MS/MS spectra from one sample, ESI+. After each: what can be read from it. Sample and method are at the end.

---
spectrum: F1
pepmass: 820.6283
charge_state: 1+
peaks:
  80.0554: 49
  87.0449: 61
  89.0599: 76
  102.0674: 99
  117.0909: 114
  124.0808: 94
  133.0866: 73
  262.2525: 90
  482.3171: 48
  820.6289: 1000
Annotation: Likely the lipid HexCer 40:2;O3 (C46H87NO9, [M+Na]+). This ion alone may not settle the call. Confidence 0.88. Retention 6.5 min.
Annotated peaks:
- m/z 820.6289 C46H87NNaO9+ (precursor)
- m/z 262.2525 C18H32N+
- m/z 117.0909 C6H13O2+
- m/z 87.0449 C4H7O2+

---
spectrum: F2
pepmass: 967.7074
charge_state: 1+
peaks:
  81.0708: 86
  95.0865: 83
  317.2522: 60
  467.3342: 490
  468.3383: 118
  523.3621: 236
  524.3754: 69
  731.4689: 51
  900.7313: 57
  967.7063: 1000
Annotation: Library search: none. No formula scored well. Small ions: 95.0865 C7H11+, 81.0708 C6H9+. Retention 6.7 min.

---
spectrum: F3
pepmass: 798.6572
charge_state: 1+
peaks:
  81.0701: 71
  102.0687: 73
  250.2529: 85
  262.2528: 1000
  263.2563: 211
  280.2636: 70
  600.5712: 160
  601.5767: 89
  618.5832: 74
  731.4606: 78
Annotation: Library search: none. No formula scored well. Small ions: 81.0701 C6H9+. Retention 6.5 min.

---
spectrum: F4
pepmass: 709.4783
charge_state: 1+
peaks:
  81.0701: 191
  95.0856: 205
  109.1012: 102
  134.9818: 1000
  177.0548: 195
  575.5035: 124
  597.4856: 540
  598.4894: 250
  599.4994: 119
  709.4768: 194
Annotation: Tentatively CCCCCC=CCC=CCCCCCCCCCC(=O)OC(COC(=O)CCCCCCCCCCCCC)COP(=O)(O)OC or a related isomer (C38H71O8P, [M+Na]+). Class: Glycerophospholipids. Confidence 0.52. Retention 6.4 min.
Ranked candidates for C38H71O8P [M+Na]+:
- 0.21 CCCCCC=CCC=CCCCCCCCC(=O)OC(COC(=O)CCCCCCCCCCCCCCC)COP(=O)(O)OC
- 0.04 CCCC=CCC=CCCCCCCCC(=O)OC(COC(=O)CCCCCCCCCCCCCCCCC)COP(=O)(O)OC
- 0.03 CCCCCC=CCC=CCCCCCCCCCC(=O)OC(COC(=O)CCCCCCCCCCCCC)COP(=O)(O)OC
- 0.03 CCCCCCC=CCC=CCCCCCCCC(=O)OC(COC(=O)CCCCCCCCCCCCCC)COP(=O)(O)OC
- 0.69 other
Annotated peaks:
- m/z 709.4768 C38H71NaO8P+ (precursor)
- m/z 599.4994 C37H68NaO4+ (loss of CH3O4P)
- m/z 177.0548 C10H9O3+
- m/z 134.9818 CH5NaO4P+
- m/z 109.1012 C8H13+
- m/z 95.0856 C7H11+
- m/z 81.0701 C6H9+

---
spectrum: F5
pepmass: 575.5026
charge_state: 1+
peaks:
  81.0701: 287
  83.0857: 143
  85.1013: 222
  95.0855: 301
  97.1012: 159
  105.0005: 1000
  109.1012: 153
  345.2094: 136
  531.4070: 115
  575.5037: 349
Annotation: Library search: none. No formula scored well. Small ions: 109.1012 C8H13+, 97.1012 C7H13+, 95.0855 C7H11+, 85.1013 C6H13+, 83.0857 C6H11+, 81.0701 C6H9+. Retention 6.6 min.

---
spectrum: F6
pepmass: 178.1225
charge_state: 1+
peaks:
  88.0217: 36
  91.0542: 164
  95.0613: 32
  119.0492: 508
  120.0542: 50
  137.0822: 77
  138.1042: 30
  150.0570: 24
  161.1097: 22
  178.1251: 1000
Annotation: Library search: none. Formula candidates: C11H16NO+ (score 0.41, explains 50%). Losses from the precursor: C3H9N to 119.0492. Small ions: 91.0542 C7H7+. Possible markers: 91.0542 (benzyl or tropylium). Retention 6.4 min.

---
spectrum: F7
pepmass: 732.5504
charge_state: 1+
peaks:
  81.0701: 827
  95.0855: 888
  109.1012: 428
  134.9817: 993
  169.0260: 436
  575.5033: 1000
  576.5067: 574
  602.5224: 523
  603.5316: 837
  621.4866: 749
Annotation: Likely formula C40H78NO8P ([M+H]+, ion C40H79NO8P+). Confidence 0.74. Retention 6.2 min.
Ranked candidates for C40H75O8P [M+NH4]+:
- 0.10 CCCCCC=CCC=CCCCCCCCC(=O)OC(COC(=O)CCCCCCCCCCCCCCC)COP(=O)(O)OCCC
- 0.04 CCCCCC=CCC=CCCCCCCCCCC(=O)OC(COC(=O)CCCCCCCCCCCCCCC)COP(=O)(O)OC
- 0.04 CCCCCCCCC=CCCCCCCCC(=O)OCC(COP(=O)(O)OC)OC(=O)CCCCCCCC=CCCCCCCCC
- 0.82 other
Annotated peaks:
- m/z 621.4866 C34H70O7P+ (loss of C6H9NO)
- m/z 603.5316 C39H71O4+ (loss of CH8NO4P)
- m/z 575.5033 C37H67O4+ (loss of C3H12NO4P)
- m/z 169.0260 C4H10O5P+
- m/z 109.1012 C8H13+
- m/z 95.0855 C7H11+
- m/z 81.0701 C6H9+

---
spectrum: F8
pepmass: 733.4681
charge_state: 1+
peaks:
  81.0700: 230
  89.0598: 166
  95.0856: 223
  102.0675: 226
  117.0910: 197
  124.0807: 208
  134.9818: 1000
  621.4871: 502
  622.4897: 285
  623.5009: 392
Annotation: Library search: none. No formula scored well. Small ions: 95.0856 C7H11+, 89.0598 C4H9O2+, 81.0700 C6H9+. Possible markers: 89.0598 (polyethylene glycol unit). Retention 6.7 min.

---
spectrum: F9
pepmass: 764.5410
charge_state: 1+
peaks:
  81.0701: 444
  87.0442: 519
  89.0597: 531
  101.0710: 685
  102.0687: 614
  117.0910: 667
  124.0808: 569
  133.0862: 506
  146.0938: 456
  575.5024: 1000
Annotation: Tentative composition C40H79NO10P+. Confidence 0.59. Retention 6.3 min.
Annotated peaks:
- m/z 575.5024 C37H67O4+ (loss of C3H12NO6P)
- m/z 117.0910 C6H13O2+
- m/z 87.0442 C4H7O2+
- m/z 81.0701 C6H9+

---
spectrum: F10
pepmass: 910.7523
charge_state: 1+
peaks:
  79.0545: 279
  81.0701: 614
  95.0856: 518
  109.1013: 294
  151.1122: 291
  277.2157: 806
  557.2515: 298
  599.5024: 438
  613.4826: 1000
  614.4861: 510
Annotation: Tentative composition C57H100NO7+. Retention 6.5 min.
Annotated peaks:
- m/z 613.4826 C39H65O5+
- m/z 599.5024 C39H67O4+
- m/z 277.2157 C18H29O2+
- m/z 151.1122 C10H15O+
- m/z 109.1013 C8H13+
- m/z 95.0856 C7H11+
- m/z 81.0701 C6H9+
- m/z 79.0545 C6H7+

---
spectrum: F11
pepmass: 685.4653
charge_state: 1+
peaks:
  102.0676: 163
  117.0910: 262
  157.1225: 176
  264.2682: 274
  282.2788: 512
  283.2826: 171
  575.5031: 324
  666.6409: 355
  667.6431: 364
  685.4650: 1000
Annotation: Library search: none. No formula scored well. Small ions: 157.1225 C9H17O2+. Retention 6.5 min.

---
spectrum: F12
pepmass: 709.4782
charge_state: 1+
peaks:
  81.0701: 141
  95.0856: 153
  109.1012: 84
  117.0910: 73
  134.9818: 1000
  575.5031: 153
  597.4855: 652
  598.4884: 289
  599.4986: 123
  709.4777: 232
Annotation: Tentatively CCCCCC=CCC=CCCCCCCCCCC(=O)OC(COC(=O)CCCCCCCCCCCCC)COP(=O)(O)OC or a related isomer (C38H71O8P, [M+Na]+). Class: Glycerophospholipids. Confidence 0.52. Retention 6.7 min.
Ranked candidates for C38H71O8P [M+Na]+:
- 0.21 CCCCCC=CCC=CCCCCCCCC(=O)OC(COC(=O)CCCCCCCCCCCCCCC)COP(=O)(O)OC
- 0.04 CCCC=CCC=CCCCCCCCC(=O)OC(COC(=O)CCCCCCCCCCCCCCCCC)COP(=O)(O)OC
- 0.03 CCCCCC=CCC=CCCCCCCCCCC(=O)OC(COC(=O)CCCCCCCCCCCCC)COP(=O)(O)OC
- 0.03 CCCCCCC=CCC=CCCCCCCCC(=O)OC(COC(=O)CCCCCCCCCCCCCC)COP(=O)(O)OC
- 0.69 other
Annotated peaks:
- m/z 709.4777 C38H71NaO8P+ (precursor)
- m/z 599.4986 C37H68NaO4+ (loss of CH3O4P)
- m/z 134.9818 CH5NaO4P+
- m/z 117.0910 C6H13O2+
- m/z 109.1012 C8H13+
- m/z 95.0856 C7H11+
- m/z 81.0701 C6H9+

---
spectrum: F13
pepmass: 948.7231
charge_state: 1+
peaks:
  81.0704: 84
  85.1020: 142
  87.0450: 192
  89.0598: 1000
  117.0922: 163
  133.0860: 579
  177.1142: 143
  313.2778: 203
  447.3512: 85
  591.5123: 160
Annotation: Tentative composition C48H102NO16+. Confidence 0.89. Retention 6.2 min.
Annotated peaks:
- m/z 313.2778 C22H35N+•
- m/z 177.1142 C11H15NO+•
- m/z 133.0860 C6H13O3+
- m/z 89.0598 C4H9O2+
- m/z 87.0450 C4H7O2+
- m/z 85.1020 C6H13+
- m/z 81.0704 C6H9+

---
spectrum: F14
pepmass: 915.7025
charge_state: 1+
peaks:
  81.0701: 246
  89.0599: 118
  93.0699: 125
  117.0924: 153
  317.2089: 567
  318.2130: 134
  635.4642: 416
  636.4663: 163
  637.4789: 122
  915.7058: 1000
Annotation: Tentative composition C57H96NaO7+. Retention 6.7 min.
Annotated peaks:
- m/z 915.7058 C57H96NaO7+ (precursor)
- m/z 637.4789 C39H66NaO5+
- m/z 317.2089 C18H30NaO3+
- m/z 93.0699 C7H9+
- m/z 81.0701 C6H9+

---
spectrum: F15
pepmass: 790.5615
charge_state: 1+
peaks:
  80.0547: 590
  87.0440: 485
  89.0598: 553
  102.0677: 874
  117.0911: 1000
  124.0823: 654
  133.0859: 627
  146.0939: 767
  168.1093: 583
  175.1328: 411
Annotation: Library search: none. No formula scored well. Small ions: 89.0598 C4H9O2+, 87.0440 C4H7O2+. Possible markers: 89.0598 (polyethylene glycol unit). Retention 6.3 min.

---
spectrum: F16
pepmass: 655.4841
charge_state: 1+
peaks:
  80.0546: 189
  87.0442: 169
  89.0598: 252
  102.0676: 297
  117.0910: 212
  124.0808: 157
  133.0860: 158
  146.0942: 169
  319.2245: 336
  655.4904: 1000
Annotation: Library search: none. No formula scored well. Small ions: 89.0598 C4H9O2+, 87.0442 C4H7O2+. Possible markers: 89.0598 (polyethylene glycol unit). Retention 6.7 min.

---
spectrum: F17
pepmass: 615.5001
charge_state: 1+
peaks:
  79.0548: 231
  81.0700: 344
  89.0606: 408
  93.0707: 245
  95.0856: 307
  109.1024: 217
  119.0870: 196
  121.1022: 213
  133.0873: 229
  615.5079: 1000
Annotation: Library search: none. No formula scored well. Small ions: 95.0856 C7H11+, 93.0707 C7H9+, 89.0606 C4H9O2+, 81.0700 C6H9+, 79.0548 C6H7+. Possible markers: 89.0606 (polyethylene glycol unit). Retention 6.4 min.

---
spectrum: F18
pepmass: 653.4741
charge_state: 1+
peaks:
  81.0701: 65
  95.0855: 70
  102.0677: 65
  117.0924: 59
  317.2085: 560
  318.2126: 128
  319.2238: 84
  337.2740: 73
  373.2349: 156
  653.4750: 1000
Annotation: Likely formula C39H66O6 ([M+Na]+, ion C39H66NaO6+). Confidence 0.72. Retention 6.4 min.
Annotated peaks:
- m/z 653.4750 C39H66NaO6+ (precursor)
- m/z 373.2349 C21H34NaO4+
- m/z 337.2740 C21H37O3+
- m/z 319.2238 C18H32NaO3+
- m/z 317.2085 C18H30NaO3+
- m/z 95.0855 C7H11+
- m/z 81.0701 C6H9+

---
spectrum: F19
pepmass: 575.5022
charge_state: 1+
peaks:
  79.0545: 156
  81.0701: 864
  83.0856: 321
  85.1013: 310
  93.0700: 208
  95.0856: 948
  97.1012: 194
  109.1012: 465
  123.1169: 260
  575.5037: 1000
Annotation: Tentative composition C37H67O4+. This spectrum alone may not be enough to confirm it. Confidence 0.52. Retention 6.2 min.
Annotated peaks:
- m/z 575.5037 C37H67O4+ (precursor)
- m/z 123.1169 C9H15+
- m/z 109.1012 C8H13+
- m/z 97.1012 C7H13+
- m/z 95.0856 C7H11+
- m/z 93.0700 C7H9+
- m/z 85.1013 C6H13+
- m/z 83.0856 C6H11+
- m/z 81.0701 C6H9+
- m/z 79.0545 C6H7+

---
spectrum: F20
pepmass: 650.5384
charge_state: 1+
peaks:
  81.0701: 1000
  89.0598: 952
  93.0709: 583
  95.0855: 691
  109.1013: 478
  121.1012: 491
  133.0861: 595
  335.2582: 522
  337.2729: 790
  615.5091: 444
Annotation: Tentative composition C39H72NO6+. A better scan would help confirm this. Confidence 0.82. Retention 6.4 min.
Annotated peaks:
- m/z 337.2729 C21H37O3+
- m/z 335.2582 C21H35O3+
- m/z 121.1012 C9H13+
- m/z 109.1013 C8H13+
- m/z 95.0855 C7H11+
- m/z 93.0709 C7H9+
- m/z 81.0701 C6H9+

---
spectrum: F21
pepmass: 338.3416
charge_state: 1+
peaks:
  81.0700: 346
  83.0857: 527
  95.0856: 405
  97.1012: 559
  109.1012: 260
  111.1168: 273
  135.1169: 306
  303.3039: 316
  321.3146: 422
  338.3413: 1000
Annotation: Likely formula C22H43NO ([M+H]+, ion C22H44NO+). Class: Fatty Acyls. Confidence 0.98. Retention 6.2 min.
Annotated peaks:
- m/z 338.3413 C22H44NO+ (precursor)
- m/z 321.3146 C22H41O+ (loss of NH3)
- m/z 303.3039 C22H39+ (loss of H2O + NH3)
- m/z 135.1169 C10H15+
- m/z 111.1168 C8H15+
- m/z 109.1012 C8H13+
- m/z 97.1012 C7H13+
- m/z 95.0856 C7H11+
- m/z 83.0857 C6H11+
- m/z 81.0700 C6H9+

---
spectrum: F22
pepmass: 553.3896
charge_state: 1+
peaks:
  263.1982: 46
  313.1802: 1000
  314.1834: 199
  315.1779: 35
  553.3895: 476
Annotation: Likely formula C30H58O5S ([M+Na]+, ion C30H58NaO5S+). Confidence 0.71. Retention 6.6 min.
Ranked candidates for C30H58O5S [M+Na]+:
- 0.37 Didodecyl 3,3'-sulphinylbispropionate, CCCCCCCCCCCCOC(=O)CC[S+]([O-])CCC(=O)OCCCCCCCCCCCC
- 0.63 other
Annotated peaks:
- m/z 553.3895 C30H58NaO5S+ (precursor)
- m/z 313.1802 C15H30NaO3S+
- m/z 263.1982 C15H28NaO2+

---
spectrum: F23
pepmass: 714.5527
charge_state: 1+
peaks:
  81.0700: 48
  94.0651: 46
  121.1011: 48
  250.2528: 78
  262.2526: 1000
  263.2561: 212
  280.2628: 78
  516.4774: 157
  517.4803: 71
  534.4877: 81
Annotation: A weak lead: HexCer 34:2;O3, C40H75NO9, [M+H]+. Confidence 0.51. Retention 6.3 min.
Annotated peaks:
- m/z 534.4877 C34H64NO3+ (loss of C6H12O6)
- m/z 516.4774 C34H62NO2+ (loss of C6H14O7)
- m/z 280.2628 C18H34NO+
- m/z 262.2526 C18H32N+
- m/z 250.2528 C17H32N+
- m/z 121.1011 C9H13+
- m/z 94.0651 C6H8N+
- m/z 81.0700 C6H9+

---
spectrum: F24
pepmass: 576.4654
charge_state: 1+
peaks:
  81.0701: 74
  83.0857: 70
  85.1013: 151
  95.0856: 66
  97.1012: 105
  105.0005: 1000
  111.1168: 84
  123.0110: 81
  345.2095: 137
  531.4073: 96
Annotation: Likely formula C32H62O5S ([M+NH4]+, ion C32H66NO5S+). Class: Carboxylic acids and derivatives. Confidence 0.81. Retention 6.6 min.
Ranked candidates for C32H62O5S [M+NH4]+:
- 0.19 CCCCCCCCCCCCCCOC(=O)CCS(=O)CCC(=O)OCCCCCCCCCCCC (in silico)
- 0.81 other
Annotated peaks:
- m/z 531.4073 C30H59O5S+ (loss of C2H7N)
- m/z 123.0110 C3H7O3S+
- m/z 111.1168 C8H15+
- m/z 105.0005 C3H5O2S+
- m/z 97.1012 C7H13+
- m/z 95.0856 C7H11+
- m/z 85.1013 C6H13+
- m/z 83.0857 C6H11+
- m/z 81.0701 C6H9+

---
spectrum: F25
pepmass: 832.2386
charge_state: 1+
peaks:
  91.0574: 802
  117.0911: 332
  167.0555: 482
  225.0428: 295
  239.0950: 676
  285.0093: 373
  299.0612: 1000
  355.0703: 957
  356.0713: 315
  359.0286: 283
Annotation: Likely siloxane background ion. Confidence 0.95. Retention 6.4 min.

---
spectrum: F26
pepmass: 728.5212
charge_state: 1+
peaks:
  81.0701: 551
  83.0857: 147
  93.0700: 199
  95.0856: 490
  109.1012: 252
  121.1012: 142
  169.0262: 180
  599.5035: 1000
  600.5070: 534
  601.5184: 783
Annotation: Tentative composition C40H75NO8P+. Confidence 0.79. Retention 6.4 min.
Annotated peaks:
- m/z 601.5184 C39H69O4+ (loss of CH6NO4P)
- m/z 599.5035 C39H67O4+ (loss of CH8NO4P)
- m/z 169.0262 C4H10O5P+
- m/z 121.1012 C9H13+
- m/z 109.1012 C8H13+
- m/z 95.0856 C7H11+
- m/z 93.0700 C7H9+
- m/z 83.0857 C6H11+
- m/z 81.0701 C6H9+

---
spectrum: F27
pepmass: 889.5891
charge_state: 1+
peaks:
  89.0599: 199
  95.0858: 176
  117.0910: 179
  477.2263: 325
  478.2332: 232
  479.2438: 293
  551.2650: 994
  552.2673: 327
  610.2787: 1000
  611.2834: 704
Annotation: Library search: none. No formula scored well. Small ions: 95.0858 C7H11+, 89.0599 C4H9O2+. Possible markers: 89.0599 (polyethylene glycol unit). Retention 6.5 min.

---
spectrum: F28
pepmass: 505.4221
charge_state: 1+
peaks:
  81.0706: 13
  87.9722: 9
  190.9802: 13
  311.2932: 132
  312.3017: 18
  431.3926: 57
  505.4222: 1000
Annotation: Likely formula C30H58O4 ([M+Na]+, ion C30H58NaO4+). This ion alone may not settle the call. Confidence 0.74. Retention 6.3 min.
Annotated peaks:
- m/z 505.4222 C30H58NaO4+ (precursor)
- m/z 311.2932 C20H39O2+ (loss of C10H19NaO2)
- m/z 81.0706 C6H9+

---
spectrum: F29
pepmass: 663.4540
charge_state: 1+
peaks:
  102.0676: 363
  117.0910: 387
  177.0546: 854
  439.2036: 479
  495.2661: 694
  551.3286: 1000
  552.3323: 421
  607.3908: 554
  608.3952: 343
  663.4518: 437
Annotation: Tentatively Tris(2,4-di-tert-butylphenyl)phosphate, CC(C)(C)c1ccc(OP(=O)(Oc2ccc(C(C)(C)C)cc2C(C)(C)C)Oc2ccc(C(C)(C)C)cc2C(C)(C)C)c(C(C)(C)C)c1 or a related isomer (C42H63O4P, [M+H]+). Retention 6.3 min.

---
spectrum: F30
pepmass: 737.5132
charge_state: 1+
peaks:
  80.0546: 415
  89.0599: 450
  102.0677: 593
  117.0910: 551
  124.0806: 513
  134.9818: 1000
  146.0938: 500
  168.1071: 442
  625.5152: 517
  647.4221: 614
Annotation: Tentative composition C40H75NaO8P+. This ion alone may not settle the call. Confidence 0.52. Retention 6.5 min.
Annotated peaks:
- m/z 134.9818 CH5NaO4P+
- m/z 117.0910 C6H13O2+

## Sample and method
Organism: Zea mays
MS platform: Q-Exactive
Preparation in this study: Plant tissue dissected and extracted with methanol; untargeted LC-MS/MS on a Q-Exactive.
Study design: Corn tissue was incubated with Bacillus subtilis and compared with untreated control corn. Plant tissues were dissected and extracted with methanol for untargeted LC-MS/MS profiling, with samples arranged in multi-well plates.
Treatment: untreated control
Extract: methanol
Material: corn plant tissue
Study: Corn-Bacillus Interaction V
Repository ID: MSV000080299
